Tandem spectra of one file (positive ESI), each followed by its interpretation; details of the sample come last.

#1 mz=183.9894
102.035 | 3 / 108.004 | 27 / 122.007 | 28 C6H4NS+ (loss of CH2OS) / 123.011 | 3 / 130.041 | 6 / 132.999 | 2 /
138.968 | 6 / 165.979 | 100 C7H4NS2+ (loss of H2O) / 166.984 | 15 / 167.975 | 8
What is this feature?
Tentatively 2-hydroxysulfanyl-1,3-benzothiazole, OSc1nc2ccccc2s1 (C7H5NOS2, [M+H]+). Estimated probability 0.60. Elutes at 265 s.
Candidates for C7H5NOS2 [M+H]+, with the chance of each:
  2-hydroxysulfanyl-1,3-benzothiazole, OSc1nc2ccccc2s1, p=0.60
  none of these, p=0.40

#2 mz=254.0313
116.051 | 3 / 123.080 | 2 / 136.023 | 30 C7H6NS+ (*c1nc2ccccc2s1) / 137.025 | 2 / 166.988 | 9 / 179.995 | 100 C8H6NS2+ (*CSc1nc2ccccc2s1) /
180.998 | 12 / 181.990 | 7 / 207.990 | 15 C9H6NOS2+ (loss of C2H6O)
What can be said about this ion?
[M+H]+ of C11H11NO2S2, probably ethyl 2-(1,3-benzothiazol-2-ylsulfanyl)acetate, CCOC(=O)CSc1nc2ccccc2s1. Likely class: Benzothiazoles. Estimated probability 0.74. Elutes at 372 s.
Candidates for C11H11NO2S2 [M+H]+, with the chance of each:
  ethyl 2-(1,3-benzothiazol-2-ylsulfanyl)acetate, CCOC(=O)CSc1nc2ccccc2s1, p=0.74
  none of these, p=0.26

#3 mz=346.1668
81.071 | 9 C6H9+ / 83.088 | 5 C6H11+ / 95.086 | 9 C7H11+ / 109.102 | 17 C8H13+ / 123.044 | 4 / 123.118 | 19 C9H15+ /
137.132 | 6 C10H17+ / 166.987 | 3 / 167.995 | 100 / 168.995 | 9 / 169.990 | 7 / 208.025 | 18 C9H6NO5+ (loss of C10H18) /
209.025 | 4 / 346.168 | 15 precursor
Identity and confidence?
Ion formula probably C19H24NO5+. The call may need more than this one scan. Estimated probability 0.58. Elutes at 575 s.

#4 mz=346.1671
81.071 | 6 C6H9+ / 83.087 | 3 / 95.086 | 7 C7H11+ / 109.102 | 22 C8H13+ / 123.118 | 23 C9H15+ / 136.021 | 4 /
137.133 | 4 C10H17+ / 166.988 | 5 / 167.994 | 100 / 168.997 | 10 / 169.991 | 8 / 208.026 | 23 C9H6NO5+ (loss of C10H18) /
234.041 | 7 C11H8NO5+ (loss of C8H16) / 346.168 | 18 precursor
What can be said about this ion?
Ion formula probably C19H24NO5+. The call may need more than this one scan. Estimated probability 0.56. Elutes at 576 s.

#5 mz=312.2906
85.103 | 5 C6H13+ / 88.077 | 100 C4H10NO+ / 89.080 | 8 / 95.088 | 9 C7H11+ / 109.104 | 11 / 121.101 | 6 C9H13+ (loss of C10H25NO2) /
123.042 | 7 / 137.097 | 7 C9H13O+ (loss of C10H25NO) / 139.075 | 4 / 155.108 | 5 C9H15O2+ (loss of C10H23N) / 179.070 | 5 / 181.084 | 10 /
237.112 | 8 / 312.291 | 47 precursor
What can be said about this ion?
The ion is C19H38NO2+. This scan alone may not settle the call. Estimated probability 0.98. Elutes at 512 s.

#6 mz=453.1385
119.048 | 3 / 123.044 | 25 / 139.007 | 3 / 139.040 | 100 C7H7O3+ / 140.044 | 5 / 147.045 | 9 C9H7O2+ /
161.059 | 4 / 165.054 | 20 / 166.061 | 3 / 179.069 | 3 / 207.066 | 18 C11H11O4+ / 273.075 | 4 /
291.087 | 14 C15H15O6+ (loss of C6H10O5) / 292.089 | 3
Identity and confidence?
[M+H]+ of C21H24O11; a weak lead is Catechin 7-O-glucopyranoside, OCC1OC(Oc2cc(O)c3c(c2)OC(c2ccc(O)c(O)c2)C(O)C3)C(O)C(O)C1O or something close to it. Likely class: Flavonoids. Estimated probability 0.53. Elutes at 50 s.
Candidates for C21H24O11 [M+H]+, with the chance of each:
  Catechin 7-O-glucopyranoside, OCC1OC(Oc2cc(O)c3c(c2)OC(c2ccc(O)c(O)c2)C(O)C3)C(O)C(O)C1O, p=0.31
  Catechin-5-O-glucoside, OCC1OC(Oc2cc(O)cc3c2CC(O)C(c2ccc(O)c(O)c2)O3)C(O)C(O)C1O, p=0.17
  Catechin 4'-O-glucopyranoside, OCC1OC(Oc2ccc(C3Oc4cc(O)cc(O)c4CC3O)cc2O)C(O)C(O)C1O, p=0.07
  Catechin 3'-glucoside, OCC1OC(Oc2cc(C3Oc4cc(O)cc(O)c4CC3O)ccc2O)C(O)C(O)C1O, p=0.05
  none of these, p=0.40

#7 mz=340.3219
81.071 | 5 C6H9+ / 83.086 | 4 C6H11+ / 88.077 | 88 C4H10NO+ / 89.079 | 5 / 109.103 | 7 C8H13+ / 111.083 | 5 /
121.062 | 6 / 123.044 | 6 / 123.081 | 5 / 147.118 | 4 C11H15+ (loss of C10H27NO2) / 165.088 | 4 / 181.085 | 8 /
209.079 | 14 / 340.321 | 100 precursor
Annotation?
Ion C21H42NO2+, likely [M+H]+ of C21H41NO2; structure open. This scan alone may not settle the call. Estimated probability 0.75. Elutes at 547 s.
Candidates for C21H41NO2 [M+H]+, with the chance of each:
  1-morpholin-4-ylheptadecan-1-one, CCCCCCCCCCCCCCCCC(=O)N1CCOCC1, p=0.20
  none of these, p=0.80

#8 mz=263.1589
105.072 | 3 / 124.021 | 7 C6H6NS+ (loss of C9H17N) / 136.024 | 4 C7H6NS+ (loss of C8H17N) / 150.025 | 6 / 151.033 | 100 C7H7N2S+ (loss of C8H16) / 152.035 | 8 /
153.028 | 4 / 164.042 | 4 / 175.025 | 3 / 205.079 | 3 / 207.096 | 79 C11H15N2S+ (loss of C4H8) / 208.097 | 10 /
209.093 | 4 / 263.159 | 79 precursor
Identity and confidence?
Tentatively N,N-dibutyl-1,3-benzothiazol-2-amine, CCCCN(CCCC)c1nc2ccccc2s1 (C15H22N2S, [M+H]+). Likely class: Benzothiazoles. Estimated probability 0.52. Elutes at 434 s.
Candidates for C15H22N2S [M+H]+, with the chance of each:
  N,N-dibutyl-1,3-benzothiazol-2-amine, CCCCN(CCCC)c1nc2ccccc2s1, p=0.52
  N,N-bis(2-methylpropyl)-1,3-benzothiazol-2-amine, CC(C)CN(CC(C)C)c1nc2ccccc2s1, p=0.04
  none of these, p=0.44

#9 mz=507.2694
109.104 | 7 / 123.043 | 8 / 176.993 | 48 C3H7NaO5P+ / 181.083 | 7 / 195.003 | 78 C3H9NaO6P+ / 209.079 | 11 /
269.040 | 14 / 313.274 | 74 C19H37O3+ (loss of C3H8NaO6P) / 314.276 | 16 / 353.266 | 8 / 415.224 | 12 C19H37NaO6P+ (loss of C3H8O3) / 433.228 | 6 /
489.257 | 8 / 507.271 | 100 precursor
Which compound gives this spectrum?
Probably LPG 16:0, C22H45O9P, as [M+Na]+. Estimated probability 0.89. Elutes at 427 s.

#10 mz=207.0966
84.962 | 5 / 109.011 | 8 C6H5S+ (loss of C5H10N2) / 124.023 | 8 C6H6NS+ (loss of C5H9N) / 136.021 | 17 / 150.026 | 100 / 151.033 | 67 C7H7N2S+ (loss of C4H8) /
152.021 | 5 / 163.033 | 64 C8H7N2S+ (loss of C3H8) / 165.978 | 13 / 166.987 | 8 / 178.056 | 15 / 179.065 | 57 /
181.058 | 8 / 207.096 | 44 precursor
Annotation?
Tentatively N,N-diethyl-1,3-benzothiazol-2-amine, CCN(CC)c1nc2ccccc2s1 (C11H14N2S, [M+H]+). Likely class: Benzothiazoles. Estimated probability 0.66. Elutes at 273 s.
Candidates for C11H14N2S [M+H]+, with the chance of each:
  N,N-diethyl-1,3-benzothiazol-2-amine, CCN(CC)c1nc2ccccc2s1, p=0.66
  none of these, p=0.34

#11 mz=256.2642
88.077 | 5 C4H10NO+ (loss of C12H24) / 93.073 | 2 / 95.089 | 3 / 97.066 | 3 C6H9O+ (loss of C10H25N) / 102.092 | 9 C5H12NO+ (loss of C11H22) / 109.106 | 2 /
111.049 | 2 / 116.107 | 5 C6H14NO+ (loss of C10H20) / 121.066 | 2 / 123.081 | 2 / 130.124 | 2 C7H16NO+ (loss of C9H18) / 137.097 | 11 /
144.139 | 4 C8H18NO+ (loss of C8H16) / 256.265 | 100 precursor
What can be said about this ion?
Ion C16H34NO+, likely [M+H]+ of C16H33NO; structure open. Estimated probability 0.82. Elutes at 496 s.

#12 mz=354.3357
88.077 | 75 C4H10NO+ / 95.086 | 8 C7H11+ / 111.118 | 5 C8H15+ / 123.043 | 12 / 123.081 | 6 / 153.053 | 5 /
165.050 | 5 / 179.069 | 6 / 181.080 | 5 / 193.085 | 5 / 209.079 | 18 / 223.095 | 9 /
237.110 | 10 / 354.337 | 100 precursor
What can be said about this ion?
Ion formula probably C22H44NO2+. Estimated probability 0.55. Elutes at 568 s.

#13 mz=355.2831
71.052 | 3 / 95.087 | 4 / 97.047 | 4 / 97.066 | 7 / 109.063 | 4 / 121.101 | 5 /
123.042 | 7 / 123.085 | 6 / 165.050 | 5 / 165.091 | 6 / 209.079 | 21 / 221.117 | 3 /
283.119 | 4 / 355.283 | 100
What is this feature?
Small ions: 95.087 C7H11+. Formula: undetermined. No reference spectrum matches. Elutes at 463 s.

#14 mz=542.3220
86.099 | 13 / 104.108 | 50 C5H14NO+ / 123.043 | 16 / 146.982 | 18 C2H5NaO4P+ / 184.075 | 27 / 209.078 | 16 /
237.112 | 11 / 253.105 | 7 / 267.126 | 11 / 271.120 | 9 / 337.272 | 15 C19H38NaO3+ / 483.248 | 100 C23H41NaO7P+ (loss of C3H9N) /
484.253 | 31 / 542.315 | 14
Identity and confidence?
Probably LPC 18:2, C26H50NO7P, as [M+Na]+. This ion alone may not settle the call. Estimated probability 0.83. Elutes at 410 s.

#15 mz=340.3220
70.067 | 4 / 81.071 | 8 C6H9+ / 88.077 | 100 C4H10NO+ / 89.080 | 6 / 95.051 | 4 C6H7O+ / 95.086 | 8 C7H11+ /
97.103 | 7 C7H13+ / 109.103 | 7 C8H13+ / 123.044 | 6 / 123.082 | 7 / 163.113 | 4 / 183.063 | 6 /
209.079 | 12 / 340.322 | 94 precursor
Best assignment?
Ion C21H42NO2+, likely [M+H]+ of C21H41NO2; structure open. Estimated probability 0.76. Elutes at 548 s.
Candidates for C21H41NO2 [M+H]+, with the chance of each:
  1-morpholin-4-ylheptadecan-1-one, CCCCCCCCCCCCCCCCC(=O)N1CCOCC1, p=0.28
  none of these, p=0.72

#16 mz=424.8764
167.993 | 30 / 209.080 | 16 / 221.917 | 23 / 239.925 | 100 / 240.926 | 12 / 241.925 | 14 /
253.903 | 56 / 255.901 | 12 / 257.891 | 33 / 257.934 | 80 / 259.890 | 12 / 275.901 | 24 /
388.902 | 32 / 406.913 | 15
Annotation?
Likely inorganic or metal-containing ion. Estimated probability 0.80. Elutes at 266 s.

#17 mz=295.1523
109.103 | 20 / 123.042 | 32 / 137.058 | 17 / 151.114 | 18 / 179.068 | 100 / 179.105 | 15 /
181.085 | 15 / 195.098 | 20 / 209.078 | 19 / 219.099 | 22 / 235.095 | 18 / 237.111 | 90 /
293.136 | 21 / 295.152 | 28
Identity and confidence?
Small ions: 109.103 C8H13+. Formula: undetermined. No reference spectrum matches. Elutes at 570 s.

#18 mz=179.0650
105.074 | 3 / 108.002 | 4 / 109.011 | 6 C6H5S+ (loss of C3H6N2) / 135.016 | 31 / 136.022 | 84 C7H6NS+ (loss of C2H5N) / 137.025 | 11 /
138.018 | 3 / 150.001 | 6 / 163.034 | 14 C8H7N2S+ (loss of CH4) / 164.041 | 66 / 165.040 | 5 / 166.042 | 3 /
177.049 | 6 / 179.064 | 100
Which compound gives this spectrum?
Tentatively N,N-dimethyl-1,3-benzothiazol-2-amine, CN(C)c1nc2ccccc2s1 (C9H10N2S, [M+H]+). Estimated probability 0.67. Elutes at 204 s.
Candidates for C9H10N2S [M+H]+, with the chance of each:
  N,N-dimethyl-1,3-benzothiazol-2-amine, CN(C)c1nc2ccccc2s1, p=0.67
  none of these, p=0.33

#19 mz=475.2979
123.041 | 5 / 137.059 | 5 / 181.085 | 3 / 197.081 | 5 / 251.047 | 100 C12H12O4P+ / 252.051 | 13 /
255.119 | 3 / 307.110 | 90 C16H20O4P+ (loss of C12H24) / 308.114 | 17 / 363.173 | 84 C20H28O4P+ (loss of C8H16) / 364.176 | 20 / 365.178 | 4 /
419.238 | 5 C24H36O4P+ (loss of C4H8) / 473.327 | 3
Annotation?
Ion C28H44O4P+, likely [M+H]+ of C28H43O4P; structure open. Likely class: Organic phosphoric acids and derivatives. Estimated probability 0.88. Elutes at 498 s.
Candidates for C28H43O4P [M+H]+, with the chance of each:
  bis(2,4-ditert-butylphenyl) hydrogen phosphate, CC(C)(C)c1ccc(OP(=O)(O)Oc2ccc(C(C)(C)C)cc2C(C)(C)C)c(C(C)(C)C)c1, p=0.30
  bis(2,6-ditert-butylphenyl) hydrogen phosphate, CC(C)(C)c1cccc(C(C)(C)C)c1OP(=O)(O)Oc1c(C(C)(C)C)cccc1C(C)(C)C, p=0.07
  CC(C)(C)CC(C)(C)c1ccc(OP(=O)(O)Oc2ccc(C(C)(C)CC(C)(C)C)cc2)cc1, p=0.04
  bis(3,5-ditert-butylphenyl) hydrogen phosphate, CC(C)(C)c1cc(OP(=O)(O)Oc2cc(C(C)(C)C)cc(C(C)(C)C)c2)cc(C(C)(C)C)c1, p=0.03
  none of these, p=0.56

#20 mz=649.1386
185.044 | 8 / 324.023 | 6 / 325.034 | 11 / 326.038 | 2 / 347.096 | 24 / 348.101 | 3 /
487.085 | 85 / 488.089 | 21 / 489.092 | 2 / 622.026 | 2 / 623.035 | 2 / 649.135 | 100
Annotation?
Neutral losses: C6H10O5 to 487.085, C12H20O10 to 325.034. Formula: undetermined. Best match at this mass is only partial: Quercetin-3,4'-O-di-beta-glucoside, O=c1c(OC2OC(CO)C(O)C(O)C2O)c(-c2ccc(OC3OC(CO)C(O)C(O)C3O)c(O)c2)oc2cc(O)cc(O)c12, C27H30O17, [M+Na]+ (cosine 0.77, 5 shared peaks). Elutes at 212 s.

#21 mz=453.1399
123.045 | 32 / 124.050 | 5 / 139.040 | 100 C7H7O3+ / 140.044 | 8 / 147.048 | 15 / 151.040 | 3 /
163.039 | 3 / 165.056 | 16 C9H9O3+ / 179.071 | 4 / 207.067 | 16 C11H11O4+ / 208.071 | 4 / 249.076 | 3 /
291.088 | 19 C15H15O6+ (loss of C6H10O5) / 292.091 | 4
What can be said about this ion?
[M+H]+ of C21H24O11; a weak lead is Catechin 7-O-glucopyranoside, OCC1OC(Oc2cc(O)c3c(c2)OC(c2ccc(O)c(O)c2)C(O)C3)C(O)C(O)C1O or something close to it. Estimated probability 0.53. Elutes at 168 s.
Candidates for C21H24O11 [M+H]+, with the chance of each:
  Catechin 7-O-glucopyranoside, OCC1OC(Oc2cc(O)c3c(c2)OC(c2ccc(O)c(O)c2)C(O)C3)C(O)C(O)C1O, p=0.31
  Catechin-5-O-glucoside, OCC1OC(Oc2cc(O)cc3c2CC(O)C(c2ccc(O)c(O)c2)O3)C(O)C(O)C1O, p=0.17
  Catechin 4'-O-glucopyranoside, OCC1OC(Oc2ccc(C3Oc4cc(O)cc(O)c4CC3O)cc2O)C(O)C(O)C1O, p=0.07
  Catechin 3'-glucoside, OCC1OC(Oc2cc(C3Oc4cc(O)cc(O)c4CC3O)ccc2O)C(O)C(O)C1O, p=0.05
  none of these, p=0.40

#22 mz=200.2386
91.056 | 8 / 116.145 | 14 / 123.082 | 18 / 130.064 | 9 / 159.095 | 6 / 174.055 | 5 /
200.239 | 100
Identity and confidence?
Ion formula probably C13H30N+. Elutes at 312 s.

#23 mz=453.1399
123.045 | 42 / 139.041 | 100 C7H7O3+ / 140.043 | 9 / 151.036 | 7 / 165.055 | 28 C9H9O3+ / 169.053 | 6 /
181.049 | 5 / 207.067 | 17 C11H11O4+ / 237.105 | 5 / 267.127 | 12 / 273.076 | 5 C15H13O5+ (loss of C6H12O6) / 283.064 | 5 /
291.088 | 24 C15H15O6+ (loss of C6H10O5) / 292.090 | 5
What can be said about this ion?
[M+H]+ of C21H24O11; a weak lead is Catechin 7-O-glucopyranoside, OCC1OC(Oc2cc(O)c3c(c2)OC(c2ccc(O)c(O)c2)C(O)C3)C(O)C(O)C1O or something close to it. Likely class: Flavonoids. Estimated probability 0.53. Elutes at 163 s.
Candidates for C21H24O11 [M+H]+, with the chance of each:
  Catechin 7-O-glucopyranoside, OCC1OC(Oc2cc(O)c3c(c2)OC(c2ccc(O)c(O)c2)C(O)C3)C(O)C(O)C1O, p=0.31
  Catechin-5-O-glucoside, OCC1OC(Oc2cc(O)cc3c2CC(O)C(c2ccc(O)c(O)c2)O3)C(O)C(O)C1O, p=0.17
  Catechin 4'-O-glucopyranoside, OCC1OC(Oc2ccc(C3Oc4cc(O)cc(O)c4CC3O)cc2O)C(O)C(O)C1O, p=0.07
  Catechin 3'-glucoside, OCC1OC(Oc2cc(C3Oc4cc(O)cc(O)c4CC3O)ccc2O)C(O)C(O)C1O, p=0.05
  none of these, p=0.40

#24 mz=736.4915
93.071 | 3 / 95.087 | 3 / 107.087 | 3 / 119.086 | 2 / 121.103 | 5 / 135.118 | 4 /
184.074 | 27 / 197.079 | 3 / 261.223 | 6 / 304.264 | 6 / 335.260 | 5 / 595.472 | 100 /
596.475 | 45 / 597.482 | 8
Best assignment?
The ion is C41H71NO8P+. Elutes at 580 s.

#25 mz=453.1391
123.045 | 26 / 124.050 | 5 / 139.040 | 100 C7H7O3+ / 140.045 | 8 / 147.045 | 23 C9H7O2+ / 151.040 | 4 /
161.058 | 4 / 163.039 | 5 C9H7O3+ / 165.055 | 22 C9H9O3+ / 189.054 | 3 / 207.067 | 10 C11H11O4+ / 273.075 | 4 /
291.087 | 23 C15H15O6+ (loss of C6H10O5) / 292.089 | 5
Annotation?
[M+H]+ of C21H24O11; a weak lead is Catechin 7-O-glucopyranoside, OCC1OC(Oc2cc(O)c3c(c2)OC(c2ccc(O)c(O)c2)C(O)C3)C(O)C(O)C1O or something close to it. Estimated probability 0.53. Elutes at 57 s.
Candidates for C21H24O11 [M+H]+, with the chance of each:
  Catechin 7-O-glucopyranoside, OCC1OC(Oc2cc(O)c3c(c2)OC(c2ccc(O)c(O)c2)C(O)C3)C(O)C(O)C1O, p=0.31
  Catechin-5-O-glucoside, OCC1OC(Oc2cc(O)cc3c2CC(O)C(c2ccc(O)c(O)c2)O3)C(O)C(O)C1O, p=0.17
  Catechin 4'-O-glucopyranoside, OCC1OC(Oc2ccc(C3Oc4cc(O)cc(O)c4CC3O)cc2O)C(O)C(O)C1O, p=0.07
  Catechin 3'-glucoside, OCC1OC(Oc2cc(C3Oc4cc(O)cc(O)c4CC3O)ccc2O)C(O)C(O)C1O, p=0.05
  none of these, p=0.40

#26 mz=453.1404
123.045 | 30 / 124.051 | 5 / 139.040 | 100 C7H7O3+ / 140.044 | 14 / 147.045 | 12 C9H7O2+ / 161.061 | 7 C10H9O2+ /
165.057 | 20 C9H9O3+ / 169.051 | 9 C8H9O4+ / 207.066 | 25 C11H11O4+ / 249.078 | 5 C13H13O5+ / 267.119 | 4 / 273.074 | 7 /
291.090 | 26 C15H15O6+ (loss of C6H10O5) / 292.096 | 6
Which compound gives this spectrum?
[M+H]+ of C21H24O11; a weak lead is Catechin 7-O-glucopyranoside, OCC1OC(Oc2cc(O)c3c(c2)OC(c2ccc(O)c(O)c2)C(O)C3)C(O)C(O)C1O or something close to it. Likely class: Flavonoids. Estimated probability 0.53. Elutes at 48 s.
Candidates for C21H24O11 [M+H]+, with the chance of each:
  Catechin 7-O-glucopyranoside, OCC1OC(Oc2cc(O)c3c(c2)OC(c2ccc(O)c(O)c2)C(O)C3)C(O)C(O)C1O, p=0.31
  Catechin-5-O-glucoside, OCC1OC(Oc2cc(O)cc3c2CC(O)C(c2ccc(O)c(O)c2)O3)C(O)C(O)C1O, p=0.17
  Catechin 4'-O-glucopyranoside, OCC1OC(Oc2ccc(C3Oc4cc(O)cc(O)c4CC3O)cc2O)C(O)C(O)C1O, p=0.07
  Catechin 3'-glucoside, OCC1OC(Oc2cc(C3Oc4cc(O)cc(O)c4CC3O)ccc2O)C(O)C(O)C1O, p=0.05
  none of these, p=0.40

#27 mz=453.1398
123.046 | 37 / 124.048 | 6 / 139.040 | 100 C7H7O3+ / 140.042 | 8 / 147.044 | 18 C9H7O2+ / 151.039 | 6 C8H7O3+ /
161.061 | 9 C10H9O2+ / 165.055 | 20 C9H9O3+ / 169.050 | 5 C8H9O4+ / 207.066 | 10 C11H11O4+ / 249.073 | 3 / 291.087 | 19 C15H15O6+ (loss of C6H10O5) /
292.089 | 5
Identity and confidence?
[M+H]+ of C21H24O11; a weak lead is Catechin 7-O-glucopyranoside, OCC1OC(Oc2cc(O)c3c(c2)OC(c2ccc(O)c(O)c2)C(O)C3)C(O)C(O)C1O or something close to it. Likely class: Flavonoids. Estimated probability 0.53. Elutes at 165 s.
Candidates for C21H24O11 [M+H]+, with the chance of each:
  Catechin 7-O-glucopyranoside, OCC1OC(Oc2cc(O)c3c(c2)OC(c2ccc(O)c(O)c2)C(O)C3)C(O)C(O)C1O, p=0.32
  Catechin-5-O-glucoside, OCC1OC(Oc2cc(O)cc3c2CC(O)C(c2ccc(O)c(O)c2)O3)C(O)C(O)C1O, p=0.17
  Catechin 4'-O-glucopyranoside, OCC1OC(Oc2ccc(C3Oc4cc(O)cc(O)c4CC3O)cc2O)C(O)C(O)C1O, p=0.07
  Catechin 3'-glucoside, OCC1OC(Oc2cc(C3Oc4cc(O)cc(O)c4CC3O)ccc2O)C(O)C(O)C1O, p=0.05
  none of these, p=0.39

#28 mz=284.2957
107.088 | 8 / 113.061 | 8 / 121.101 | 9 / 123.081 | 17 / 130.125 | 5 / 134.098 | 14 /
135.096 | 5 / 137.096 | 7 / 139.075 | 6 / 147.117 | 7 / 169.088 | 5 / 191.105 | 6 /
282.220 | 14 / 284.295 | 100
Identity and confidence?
Ion C18H38NO+, likely [M+H]+ of C18H37NO; structure open. Elutes at 526 s.

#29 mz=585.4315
109.102 | 100 C8H13+ / 119.087 | 22 C9H11+ / 123.042 | 18 / 133.102 | 19 C10H13+ / 145.103 | 31 C11H13+ / 157.103 | 25 C12H13+ /
159.117 | 18 / 171.118 | 16 C13H15+ / 173.135 | 15 C13H17+ / 175.150 | 15 C13H19+ / 197.132 | 16 / 221.155 | 23 C14H21O2+ /
306.281 | 15 / 558.017 | 15
Annotation?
Ion C40H57O3+, likely [M+H]+ of C40H56O3; structure open. Likely class: Prenol lipids. Estimated probability 0.78. Elutes at 545 s.
Candidates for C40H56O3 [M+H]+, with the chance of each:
  Antheraxanthin, CC(C=CC=C(C)C=CC1=C(C)CC(O)CC1(C)C)=CC=CC=C(C)C=CC=C(C)C=CC12OC1(C)CC(O)CC2(C)C, p=0.24
  capsanthin, CC(C=CC=C(C)C=CC(=O)C1(C)CC(O)CC1(C)C)=CC=CC=C(C)C=CC=C(C)C=CC1=C(C)CC(O)CC1(C)C, p=0.21
  CC(=O)CCCC(C)(C)C(=O)C=CC(C)=CC=CC(C)=CC=CC=C(C)C=CC=C(C)C=CC12OC1(C)CCCC2(C)C, p=0.04
  none of these, p=0.51

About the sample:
Source given for the study: food metagenome
Acquired on: maXis
Preparation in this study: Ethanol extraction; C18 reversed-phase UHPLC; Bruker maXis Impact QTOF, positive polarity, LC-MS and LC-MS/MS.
Setting: Amazon food
Method: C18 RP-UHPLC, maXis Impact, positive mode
Material: food
Extract: ethanol
Food: bean dish
Data set: UrbanizationGradient Foods
